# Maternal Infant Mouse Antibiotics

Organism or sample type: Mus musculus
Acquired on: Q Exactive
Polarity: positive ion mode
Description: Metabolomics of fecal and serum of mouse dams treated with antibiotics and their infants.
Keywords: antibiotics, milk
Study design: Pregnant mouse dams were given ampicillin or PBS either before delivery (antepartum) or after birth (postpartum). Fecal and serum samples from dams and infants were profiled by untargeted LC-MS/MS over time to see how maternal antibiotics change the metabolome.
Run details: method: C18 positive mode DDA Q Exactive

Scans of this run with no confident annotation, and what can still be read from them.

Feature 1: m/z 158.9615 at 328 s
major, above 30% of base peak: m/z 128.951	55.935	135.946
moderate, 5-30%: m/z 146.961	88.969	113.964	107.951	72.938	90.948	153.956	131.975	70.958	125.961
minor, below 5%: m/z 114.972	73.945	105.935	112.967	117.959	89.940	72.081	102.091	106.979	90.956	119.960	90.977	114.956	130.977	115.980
Reads as inorganic or metal-containing ion. Confidence 0.80.

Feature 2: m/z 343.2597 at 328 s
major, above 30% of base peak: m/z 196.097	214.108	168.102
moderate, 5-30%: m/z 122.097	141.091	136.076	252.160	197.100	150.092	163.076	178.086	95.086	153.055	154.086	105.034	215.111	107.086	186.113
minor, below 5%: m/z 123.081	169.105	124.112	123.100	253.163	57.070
Ion C18H35N2O4+, likely [M+NH4]+ of C18H31NO4; structure open. Confidence 0.99.
Peak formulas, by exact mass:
- 214.108 = C10H16NO4+
- 186.113 = C9H16NO3+
- 178.086 = C10H12NO2+
- 168.102 = C9H14NO2+
- 163.076 = C10H11O2+
- 154.086 = C8H12NO2+
- 153.055 = C8H9O3+
- 150.092 = C9H12NO+
- 141.091 = C8H13O2+
- 136.076 = C8H10NO+
- 123.081 = C8H11O+
- 122.097 = C8H12N+
- 107.086 = C8H11+
- 105.034 = C7H5O+
- 95.086 = C7H11+

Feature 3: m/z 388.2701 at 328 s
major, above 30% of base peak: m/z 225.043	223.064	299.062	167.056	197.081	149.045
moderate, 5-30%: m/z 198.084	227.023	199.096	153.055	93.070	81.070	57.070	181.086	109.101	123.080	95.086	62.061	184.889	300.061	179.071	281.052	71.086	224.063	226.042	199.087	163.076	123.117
Reads as siloxane background ion. Confidence 0.95.

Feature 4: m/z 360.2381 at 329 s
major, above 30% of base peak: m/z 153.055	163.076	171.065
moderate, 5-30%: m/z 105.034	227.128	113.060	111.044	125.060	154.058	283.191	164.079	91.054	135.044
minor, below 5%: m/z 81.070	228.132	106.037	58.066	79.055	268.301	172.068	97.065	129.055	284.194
Ion C18H34NO6+, likely [M+NH4]+ of C18H30O6; structure open. Confidence 0.79.
Peak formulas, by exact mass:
- 283.191 = C16H27O4+ (loss of C2H7NO2)
- 227.128 = C12H19O4+
- 171.065 = C8H11O4+
- 163.076 = C10H11O2+
- 153.055 = C8H9O3+
- 135.044 = C8H7O2+
- 125.060 = C7H9O2+
- 113.060 = C6H9O2+
- 111.044 = C6H7O2+
- 105.034 = C7H5O+
- 91.054 = C7H7+
- 81.070 = C6H9+

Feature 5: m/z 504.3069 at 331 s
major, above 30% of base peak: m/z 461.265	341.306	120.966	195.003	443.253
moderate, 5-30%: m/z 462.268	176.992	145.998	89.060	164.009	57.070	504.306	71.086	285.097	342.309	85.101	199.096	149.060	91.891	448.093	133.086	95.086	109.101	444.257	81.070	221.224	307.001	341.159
Probably LPE 18:0, C23H48NO7P, as [M+Na]+. This scan alone may not settle the call. Confidence 0.77.
Peak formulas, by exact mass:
- 504.306 = C23H48NNaO7P+ (precursor)
- 461.265 = C21H43NaO7P+ (loss of C2H5N)
- 443.253 = C21H41NaO6P+ (loss of C2H7NO)
- 341.306 = C21H41O3+
- 199.096 = C10H15O4+
- 195.003 = C3H9NaO6P+
- 176.992 = C3H7NaO5P+
- 164.009 = C2H8NNaO4P+
- 149.060 = C9H9O2+
- 145.998 = C2H6NNaO3P+
- 133.086 = C6H13O3+
- 109.101 = C8H13+
- 95.086 = C7H11+
- 89.060 = C4H9O2+
- 85.101 = C6H13+
- 81.070 = C6H9+
- 71.086 = C5H11+
- 57.070 = C4H9+

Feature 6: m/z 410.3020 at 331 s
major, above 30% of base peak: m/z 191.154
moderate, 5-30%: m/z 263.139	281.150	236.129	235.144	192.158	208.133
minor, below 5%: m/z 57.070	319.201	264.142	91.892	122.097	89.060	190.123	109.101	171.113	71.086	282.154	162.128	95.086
Ion C22H40N3O4+, likely [M+NH4]+ of C22H36N2O4; structure open. Confidence 0.83.
Peak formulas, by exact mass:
- 281.150 = C14H21N2O4+
- 236.129 = C13H18NO3+
- 235.144 = C13H19N2O2+
- 208.133 = C12H18NO2+
- 191.154 = C12H19N2+
- 57.070 = C4H9+

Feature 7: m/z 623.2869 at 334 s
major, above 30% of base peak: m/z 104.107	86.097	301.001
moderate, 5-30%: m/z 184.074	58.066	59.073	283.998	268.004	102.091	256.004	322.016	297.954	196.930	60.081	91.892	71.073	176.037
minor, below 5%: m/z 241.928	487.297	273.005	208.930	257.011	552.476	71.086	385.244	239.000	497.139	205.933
Fragments with one fitting formula: 104.107 C5H14NO+, 102.091 C5H12NO+, 86.097 C5H12N+, 60.081 C3H10N+, 58.066 C3H8N+. Often a marker: 104.107 (choline); isomers are possible.

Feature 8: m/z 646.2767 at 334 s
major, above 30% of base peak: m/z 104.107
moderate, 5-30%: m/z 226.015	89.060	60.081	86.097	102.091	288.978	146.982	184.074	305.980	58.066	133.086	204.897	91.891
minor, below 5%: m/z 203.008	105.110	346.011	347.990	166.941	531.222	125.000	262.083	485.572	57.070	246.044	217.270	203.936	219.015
Fragments with one fitting formula: 133.086 C6H13O3+, 104.107 C5H14NO+, 102.091 C5H12NO+, 89.060 C4H9O2+, 86.097 C5H12N+, 60.081 C3H10N+, 58.066 C3H8N+. Often a marker: 104.107 (choline), 89.060 (polyethylene glycol unit); isomers are possible.

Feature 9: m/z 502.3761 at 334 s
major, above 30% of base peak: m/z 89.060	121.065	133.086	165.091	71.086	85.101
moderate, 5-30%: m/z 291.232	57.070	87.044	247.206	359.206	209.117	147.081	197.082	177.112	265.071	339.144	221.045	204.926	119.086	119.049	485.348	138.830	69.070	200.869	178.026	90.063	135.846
[M+NH4]+ of C27H48O7; a weak lead is CCCCCCCCCc1ccc(OCCOCCOCCOCCOCCOCCO)cc1 or something close to it. Likely class: Benzene and substituted derivatives. Confidence 0.51.
Peak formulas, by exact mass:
- 485.348 = C27H49O7+ (loss of NH3)
- 359.206 = C18H31O7+
- 247.206 = C17H27O+
- 209.117 = C12H17O3+
- 197.082 = C10H13O4+
- 165.091 = C10H13O2+
- 147.081 = C10H11O+
- 121.065 = C8H9O+
- 119.086 = C9H11+
- 119.049 = C8H7O+
- 87.044 = C4H7O2+
- 85.101 = C6H13+
- 71.086 = C5H11+
- 69.070 = C5H9+
- 57.070 = C4H9+
Ranked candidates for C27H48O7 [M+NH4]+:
- CCCCCCC(C)(C)c1ccc(OCCOCCOCCOCCOCCOCCO)cc1 (21%)
- CCCCCCCCCc1ccc(OCCOCCOCCOCCOCCOCCO)cc1 (14%)
- something else (65%)

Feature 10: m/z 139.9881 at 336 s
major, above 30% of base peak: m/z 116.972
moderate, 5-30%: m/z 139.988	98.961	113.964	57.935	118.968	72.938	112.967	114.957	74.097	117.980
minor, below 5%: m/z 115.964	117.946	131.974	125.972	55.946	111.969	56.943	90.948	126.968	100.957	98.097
Reads as inorganic or metal-containing ion. Confidence 0.80.

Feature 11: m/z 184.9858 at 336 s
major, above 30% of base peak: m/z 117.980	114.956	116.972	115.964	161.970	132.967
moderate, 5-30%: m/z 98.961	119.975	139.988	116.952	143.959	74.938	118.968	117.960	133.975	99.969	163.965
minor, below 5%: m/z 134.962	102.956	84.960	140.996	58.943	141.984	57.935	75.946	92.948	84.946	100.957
Reads as inorganic or metal-containing ion. Confidence 0.80.

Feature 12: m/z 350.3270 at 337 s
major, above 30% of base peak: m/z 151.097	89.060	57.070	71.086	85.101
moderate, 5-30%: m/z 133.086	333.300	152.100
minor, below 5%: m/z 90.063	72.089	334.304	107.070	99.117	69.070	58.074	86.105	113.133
[M+NH4]+ of C19H40O4; a weak lead is 2-[2-(2-tridecoxyethoxy)ethoxy]ethanol, CCCCCCCCCCCCCOCCOCCOCCO or something close to it. Likely class: Organooxygen compounds. Confidence 0.59.
Peak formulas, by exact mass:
- 333.300 = C19H41O4+ (loss of NH3)
- 151.097 = C6H15O4+
- 107.070 = C4H11O3+
- 85.101 = C6H13+
- 71.086 = C5H11+
- 57.070 = C4H9+
Ranked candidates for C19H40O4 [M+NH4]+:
- 2-[2-(2-tridecoxyethoxy)ethoxy]ethanol, CCCCCCCCCCCCCOCCOCCOCCO (59%)
- 2-[2-[2-(11-methyldodecoxy)ethoxy]ethoxy]ethanol, CC(C)CCCCCCCCCCOCCOCCOCCO (7%)
- something else (34%)

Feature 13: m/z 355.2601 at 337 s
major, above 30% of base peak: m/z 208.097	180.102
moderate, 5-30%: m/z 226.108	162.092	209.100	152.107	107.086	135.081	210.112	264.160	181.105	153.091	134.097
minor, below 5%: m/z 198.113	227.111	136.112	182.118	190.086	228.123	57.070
Ion C19H35N2O4+, likely [M+NH4]+ of C19H31NO4; structure open. Confidence 0.89.
Peak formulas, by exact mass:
- 226.108 = C11H16NO4+
- 210.112 = C11H16NO3+
- 198.113 = C10H16NO3+
- 180.102 = C10H14NO2+
- 162.092 = C10H12NO+
- 153.091 = C9H13O2+
- 152.107 = C9H14NO+
- 135.081 = C9H11O+
- 134.097 = C9H12N+
- 107.086 = C8H11+

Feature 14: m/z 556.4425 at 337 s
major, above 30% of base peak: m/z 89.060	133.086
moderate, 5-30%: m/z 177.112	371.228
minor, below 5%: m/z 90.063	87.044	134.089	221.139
[M+NH4]+ of C28H58O9; probably Octaethylene glycol monododecyl ether, CCCCCCCCCCCCOCCOCCOCCOCCOCCOCCOCCOCCO or a near isomer. Likely class: Organooxygen compounds. Confidence 0.74.
Peak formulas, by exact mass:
- 371.228 = C16H35O9+
- 177.112 = C8H17O4+
- 133.086 = C6H13O3+
- 89.060 = C4H9O2+
Ranked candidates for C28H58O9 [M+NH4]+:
- Octaethylene glycol monododecyl ether, CCCCCCCCCCCCOCCOCCOCCOCCOCCOCCOCCOCCO (74%)
- something else (26%)

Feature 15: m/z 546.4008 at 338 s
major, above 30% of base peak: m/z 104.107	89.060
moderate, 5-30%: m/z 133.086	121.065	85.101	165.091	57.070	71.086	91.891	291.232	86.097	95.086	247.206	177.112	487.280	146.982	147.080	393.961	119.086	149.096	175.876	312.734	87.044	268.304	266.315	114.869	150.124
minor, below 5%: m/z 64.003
Ion formula probably C29H56NO8+. Confidence 0.76.
Peak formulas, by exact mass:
- 291.232 = C19H31O2+
- 247.206 = C17H27O+
- 165.091 = C10H13O2+
- 149.096 = C10H13O+
- 147.080 = C10H11O+
- 121.065 = C8H9O+
- 119.086 = C9H11+
- 95.086 = C7H11+
- 87.044 = C4H7O2+
- 85.101 = C6H13+
- 71.086 = C5H11+
- 57.070 = C4H9+
